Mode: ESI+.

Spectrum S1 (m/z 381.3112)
	81.0706 28 C6H9+
	93.0705 26 C7H9+
	95.0861 30 C7H11+
	107.0860 23 C8H11+
	119.0859 23 C9H11+
	121.1015 22 C9H13+
	145.1013 22 C11H13+
	210.1855 68 C13H24NO+
	311.2369 30
	328.2639 35 C22H34NO+
	329.2476 100
	346.2744 57 C22H36NO2+
	347.2583 25
	381.3106 27 C22H41N2O3+ (precursor)
Call: Tentative composition C22H41N2O3+. This scan alone may not settle the call. It comes off at 4.9 min.

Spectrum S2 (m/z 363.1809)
	119.0860 34 C9H11+
	173.0966 30 C12H13O+
	243.1382 40 C16H19O2+
	257.1177 37 C16H17O3+
	271.1334 45 C17H19O3+
	285.1490 39 C18H21O3+
	285.1850 30 C19H25O2+
	289.1436 30 C17H21O4+
	303.1598 43 C18H23O4+
	331.1543 65 C19H23O5+
	331.1919 29
	345.1712 34 C20H25O5+
	345.2035 30
	363.1796 100 C20H27O6+ (precursor)
Call: Likely formula C20H26O6 ([M+H]+, ion C20H27O6+). It comes off at 4.9 min.

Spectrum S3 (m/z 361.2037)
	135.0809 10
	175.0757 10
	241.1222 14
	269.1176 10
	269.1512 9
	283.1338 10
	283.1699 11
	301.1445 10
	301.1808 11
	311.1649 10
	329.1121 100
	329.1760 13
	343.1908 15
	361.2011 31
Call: Composition C21H29O5+; not identified further. It comes off at 4.9 min.

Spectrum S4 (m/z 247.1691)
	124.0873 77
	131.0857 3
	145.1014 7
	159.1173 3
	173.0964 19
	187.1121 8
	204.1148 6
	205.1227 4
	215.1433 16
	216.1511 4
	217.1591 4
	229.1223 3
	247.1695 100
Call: Composition C16H23O2+; not identified further. It comes off at 4.9 min.

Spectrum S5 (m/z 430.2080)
	93.0705 25 C7H9+
	99.0446 10 C5H7O2+
	107.0861 14 C8H11+
	119.0862 11 C9H11+
	121.1014 32 C9H13+
	127.0393 61 C6H7O3+
	149.0963 13 C10H13O+
	155.0342 32 C7H7O4+
	169.0499 40 C8H9O4+
	183.0293 9 C8H7O5+
	197.0446 100 C9H9O5+
	201.0395 20 C8H9O6+
	349.1289 12 C18H21O7+
	363.1845 10
Call: Likely formula C20H28O9 ([M+NH4]+, ion C20H32NO9+). It comes off at 5.0 min.

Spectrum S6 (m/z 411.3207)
	93.0704 13 C7H9+
	95.0861 11 C7H11+
	105.0706 10 C8H9+
	109.0654 12 C7H9O+
	109.1018 21 C8H13+
	121.1020 11 C9H13+
	145.1018 13 C11H13+
	151.0758 10 C9H11O2+
	154.1229 100 C9H16NO+
	171.1493 61 C9H19N2O+
	210.1854 15 C13H24NO+
	211.1123 10 C15H15O+
	238.2170 45 C15H28NO+
	255.1377 10
Call: Tentative composition C23H43N2O4+. This scan alone may not settle the call. It comes off at 5.0 min.

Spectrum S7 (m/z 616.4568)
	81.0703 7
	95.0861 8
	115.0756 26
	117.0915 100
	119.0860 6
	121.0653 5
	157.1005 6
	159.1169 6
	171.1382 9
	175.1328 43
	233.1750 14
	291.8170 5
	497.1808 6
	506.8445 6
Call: Formula candidates: C37H62NO6+, score 0.54. Assuming C37H62NO6+: fragments: 233.1750 C12H25O4+, 175.1328 C9H19O3+, 171.1382 C10H19O2+, 159.1169 C12H15+, 121.0653 C8H9O+, 119.0860 C9H11+, 117.0915 C6H13O2+, 115.0756 C6H11O2+, 95.0861 C7H11+, 81.0703 C6H9+. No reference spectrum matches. It comes off at 5.0 min.

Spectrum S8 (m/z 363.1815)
	107.0860 32 C8H11+
	145.1014 34 C11H13+
	173.0971 30 C12H13O+
	211.1124 36 C15H15O+
	229.1228 38 C15H17O2+
	243.1384 31 C16H19O2+
	257.1172 31 C16H17O3+
	257.1536 34 C17H21O2+
	271.1337 34 C17H19O3+
	285.1492 46 C18H21O3+
	303.1603 34 C18H23O4+
	331.1549 50 C19H23O5+
	345.2065 46
	363.1791 100 C20H27O6+ (precursor)
Call: Likely formula C20H26O6 ([M+H]+, ion C20H27O6+). It comes off at 5.0 min.

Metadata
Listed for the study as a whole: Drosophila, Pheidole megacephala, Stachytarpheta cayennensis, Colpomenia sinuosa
Mass spectrometer: Q Exactive
Run details: extract: methanol (100%); method: C18 reverse phase, positive mode, Q Exactive; material: seawater dissolved organic matter; latitude and longitude as deposited: 21.63 N, 158.04 W
Study: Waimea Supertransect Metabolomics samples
